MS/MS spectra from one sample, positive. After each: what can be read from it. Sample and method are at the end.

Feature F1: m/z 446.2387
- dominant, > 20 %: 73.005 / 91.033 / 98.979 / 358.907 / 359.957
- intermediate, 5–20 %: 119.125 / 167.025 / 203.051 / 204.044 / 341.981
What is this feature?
Tentative composition C21H36NO9+. This scan alone may not settle the call. Much of the strong signal is not assigned to this ion. Retention 845 s.

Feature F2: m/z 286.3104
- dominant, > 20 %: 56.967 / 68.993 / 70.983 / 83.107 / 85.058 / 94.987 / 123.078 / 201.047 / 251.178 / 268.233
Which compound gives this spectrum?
Tentative composition C18H40NO+. Much of the strong signal is not assigned to this ion. Retention 845 s.

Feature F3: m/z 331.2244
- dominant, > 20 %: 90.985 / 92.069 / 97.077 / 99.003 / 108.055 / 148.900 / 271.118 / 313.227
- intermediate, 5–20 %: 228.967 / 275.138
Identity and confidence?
Tentative composition C19H32NaO3+. This ion alone may not settle the call. Retention 845 s.

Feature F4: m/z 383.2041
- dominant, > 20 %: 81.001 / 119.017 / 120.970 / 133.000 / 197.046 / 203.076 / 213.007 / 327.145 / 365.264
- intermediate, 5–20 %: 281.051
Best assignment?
Ion formula C18H32NaO7+; adduct and structure open. This scan alone may not settle the call. Retention 845 s.

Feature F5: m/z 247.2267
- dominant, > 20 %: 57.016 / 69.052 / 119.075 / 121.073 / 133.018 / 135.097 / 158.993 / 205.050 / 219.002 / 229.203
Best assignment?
Unknown. Retention 845 s.

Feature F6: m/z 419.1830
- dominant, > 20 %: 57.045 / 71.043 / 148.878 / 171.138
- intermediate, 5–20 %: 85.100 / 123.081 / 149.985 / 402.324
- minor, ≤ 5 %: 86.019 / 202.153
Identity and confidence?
Tentative composition C24H28NaO5+. This ion alone may not settle the call. Confidence 0.88. Retention 845 s.
Fragment ions: 171.138 C10H19O2+ | 123.081 C8H11O+ | 85.100 C6H13+

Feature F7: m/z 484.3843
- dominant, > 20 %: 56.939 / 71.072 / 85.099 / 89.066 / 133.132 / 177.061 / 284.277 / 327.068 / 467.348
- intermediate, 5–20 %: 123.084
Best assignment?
Ion formula C24H54NO8+; adduct and structure open. This scan alone may not settle the call. Much of the strong signal is not assigned to this ion. Retention 845 s.

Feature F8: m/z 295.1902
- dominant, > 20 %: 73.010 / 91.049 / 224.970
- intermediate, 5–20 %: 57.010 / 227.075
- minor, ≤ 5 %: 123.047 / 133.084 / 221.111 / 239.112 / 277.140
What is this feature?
Likely siloxane background ion. This scan alone may not settle the call. Confidence 0.93. Retention 845 s.

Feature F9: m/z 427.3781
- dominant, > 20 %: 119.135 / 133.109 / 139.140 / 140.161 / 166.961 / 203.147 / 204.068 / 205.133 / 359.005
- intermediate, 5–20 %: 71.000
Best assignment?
Tentative composition C26H51O4+. This scan alone may not settle the call. Much of the strong signal is not assigned to this ion. Retention 845 s.

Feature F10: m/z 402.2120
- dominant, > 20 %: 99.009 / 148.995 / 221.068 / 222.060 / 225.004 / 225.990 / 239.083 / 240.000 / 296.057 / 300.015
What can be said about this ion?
Likely siloxane background ion. This scan alone may not settle the call. Confidence 0.93. Retention 845 s.

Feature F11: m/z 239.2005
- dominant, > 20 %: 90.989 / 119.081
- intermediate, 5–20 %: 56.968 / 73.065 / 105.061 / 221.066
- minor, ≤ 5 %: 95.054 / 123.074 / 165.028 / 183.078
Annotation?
Tentative composition C15H27O2+. Much of the strong signal is not assigned to this ion. Retention 846 s.

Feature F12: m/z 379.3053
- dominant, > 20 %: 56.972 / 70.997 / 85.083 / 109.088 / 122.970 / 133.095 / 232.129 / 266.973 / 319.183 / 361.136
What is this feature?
Unknown. Retention 846 s.

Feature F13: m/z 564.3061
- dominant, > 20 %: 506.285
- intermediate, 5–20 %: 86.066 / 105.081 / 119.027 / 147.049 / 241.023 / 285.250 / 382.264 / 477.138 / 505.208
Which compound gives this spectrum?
Ion formula C28H48NNaO7P+; adduct and structure open. This scan alone may not settle the call. Much of the strong signal is not assigned to this ion. Retention 846 s.

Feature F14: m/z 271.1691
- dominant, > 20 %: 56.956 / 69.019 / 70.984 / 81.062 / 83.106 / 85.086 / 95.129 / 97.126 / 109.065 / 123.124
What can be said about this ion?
Unknown. Retention 846 s.

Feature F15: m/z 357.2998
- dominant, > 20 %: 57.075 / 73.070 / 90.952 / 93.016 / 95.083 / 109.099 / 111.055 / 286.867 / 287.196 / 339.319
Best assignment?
Tentative composition C21H41O4+. This scan alone may not settle the call. Retention 846 s.

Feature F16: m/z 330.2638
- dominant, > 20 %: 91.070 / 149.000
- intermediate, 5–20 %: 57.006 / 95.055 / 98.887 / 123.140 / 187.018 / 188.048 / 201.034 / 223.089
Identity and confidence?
Tentative composition C18H36NO4+. Much of the strong signal is not assigned to this ion. Retention 846 s.

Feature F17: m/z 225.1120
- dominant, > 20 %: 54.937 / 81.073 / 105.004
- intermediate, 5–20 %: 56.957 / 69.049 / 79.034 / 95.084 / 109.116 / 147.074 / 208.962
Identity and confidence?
Ion formula C12H17O4+; adduct and structure open. This scan alone may not settle the call. Retention 847 s.

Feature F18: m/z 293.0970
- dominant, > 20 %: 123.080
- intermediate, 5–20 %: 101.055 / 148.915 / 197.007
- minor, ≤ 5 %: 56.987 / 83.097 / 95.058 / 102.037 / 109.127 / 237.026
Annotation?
Tentative formulas, best first: C10H17N2O8+, score 0.09. Retention 847 s.

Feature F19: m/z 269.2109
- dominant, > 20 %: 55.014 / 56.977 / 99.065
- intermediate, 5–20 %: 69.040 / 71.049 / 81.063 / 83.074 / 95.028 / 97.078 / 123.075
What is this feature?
Ion formula C16H29O3+; adduct and structure open. This scan alone may not settle the call. Much of the strong signal is not assigned to this ion. Retention 847 s.

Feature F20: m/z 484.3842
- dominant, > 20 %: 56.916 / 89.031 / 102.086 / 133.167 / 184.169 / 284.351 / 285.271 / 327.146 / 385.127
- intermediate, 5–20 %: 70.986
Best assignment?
Ion formula C24H54NO8+; adduct and structure open. This scan alone may not settle the call. Much of the strong signal is not assigned to this ion. Retention 847 s.

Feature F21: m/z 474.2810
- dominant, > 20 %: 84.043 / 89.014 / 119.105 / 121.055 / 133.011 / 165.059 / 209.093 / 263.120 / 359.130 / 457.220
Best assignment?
Unassigned. Retention 847 s.

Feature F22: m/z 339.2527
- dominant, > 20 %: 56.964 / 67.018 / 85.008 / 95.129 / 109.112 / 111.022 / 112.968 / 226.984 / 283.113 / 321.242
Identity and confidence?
Neutral losses: H2O to 321.242. Retention 847 s.

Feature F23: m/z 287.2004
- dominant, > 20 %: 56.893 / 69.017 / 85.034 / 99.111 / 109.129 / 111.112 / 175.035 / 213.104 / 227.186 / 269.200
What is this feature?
Tentative composition C19H27O2+. This scan alone may not settle the call. Much of the strong signal is not assigned to this ion. Retention 847 s.

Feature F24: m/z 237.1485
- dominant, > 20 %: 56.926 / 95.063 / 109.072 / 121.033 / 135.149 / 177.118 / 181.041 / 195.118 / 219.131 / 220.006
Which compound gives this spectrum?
No annotation. Retention 847 s.

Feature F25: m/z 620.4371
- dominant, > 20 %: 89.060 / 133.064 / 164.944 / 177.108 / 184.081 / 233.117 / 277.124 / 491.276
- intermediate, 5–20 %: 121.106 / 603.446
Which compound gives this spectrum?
No confident match or formula. Retention 847 s.

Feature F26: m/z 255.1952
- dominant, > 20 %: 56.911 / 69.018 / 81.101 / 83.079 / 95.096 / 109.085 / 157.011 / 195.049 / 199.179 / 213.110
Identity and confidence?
Unknown. Retention 847 s.

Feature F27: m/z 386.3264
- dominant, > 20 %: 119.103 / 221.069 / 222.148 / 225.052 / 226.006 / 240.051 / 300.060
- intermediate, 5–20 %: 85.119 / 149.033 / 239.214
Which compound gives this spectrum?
Tentative composition C22H44NO4+. Much of the strong signal is not assigned to this ion. Retention 847 s.

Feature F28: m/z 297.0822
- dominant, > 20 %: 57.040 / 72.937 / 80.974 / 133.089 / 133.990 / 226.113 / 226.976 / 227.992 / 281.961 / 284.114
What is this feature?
No annotation. Retention 848 s.

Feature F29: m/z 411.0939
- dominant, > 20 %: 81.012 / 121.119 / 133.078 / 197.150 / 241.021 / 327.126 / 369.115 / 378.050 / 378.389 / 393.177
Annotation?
No confident match or formula. Retention 848 s.

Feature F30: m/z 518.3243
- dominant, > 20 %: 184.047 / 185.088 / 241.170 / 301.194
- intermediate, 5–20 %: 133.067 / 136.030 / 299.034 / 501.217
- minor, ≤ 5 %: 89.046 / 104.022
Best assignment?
Ion formula C26H49NO7P+; adduct and structure open. This scan alone may not settle the call. Much of the strong signal is not assigned to this ion. Retention 848 s.

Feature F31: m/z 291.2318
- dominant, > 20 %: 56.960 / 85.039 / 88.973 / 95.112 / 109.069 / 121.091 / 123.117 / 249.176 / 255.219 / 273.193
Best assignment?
Tentative composition C19H31O2+. Much of the strong signal is not assigned to this ion. Retention 848 s.

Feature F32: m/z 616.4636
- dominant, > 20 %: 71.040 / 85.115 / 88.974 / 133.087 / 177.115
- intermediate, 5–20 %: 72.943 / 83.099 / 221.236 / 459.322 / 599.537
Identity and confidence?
Tentative composition C30H66NO11+. Retention 848 s.

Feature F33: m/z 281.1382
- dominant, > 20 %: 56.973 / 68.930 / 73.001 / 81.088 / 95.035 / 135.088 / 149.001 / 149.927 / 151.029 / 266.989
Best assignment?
Not annotated. Retention 848 s.

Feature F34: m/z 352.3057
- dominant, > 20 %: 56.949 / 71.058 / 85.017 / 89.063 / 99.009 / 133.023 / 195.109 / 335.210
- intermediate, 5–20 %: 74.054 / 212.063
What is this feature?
Ion formula C18H42NO5+; adduct and structure open. This scan alone may not settle the call. Retention 848 s.

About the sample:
Sample origin: Homo sapiens
Instrument: Orbitrap Eclipse
Preparation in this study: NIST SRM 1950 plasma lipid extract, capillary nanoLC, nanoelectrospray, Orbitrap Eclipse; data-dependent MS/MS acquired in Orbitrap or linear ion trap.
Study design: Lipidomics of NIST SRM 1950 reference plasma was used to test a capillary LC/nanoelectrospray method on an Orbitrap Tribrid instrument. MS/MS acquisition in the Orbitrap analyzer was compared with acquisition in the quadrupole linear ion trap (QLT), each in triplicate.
Method: MS/MS in quadrupole linear ion trap
Material: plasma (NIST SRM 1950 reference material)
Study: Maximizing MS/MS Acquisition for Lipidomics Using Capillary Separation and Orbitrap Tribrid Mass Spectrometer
Tags: lipidomics, nanoLC, tribrid instrument
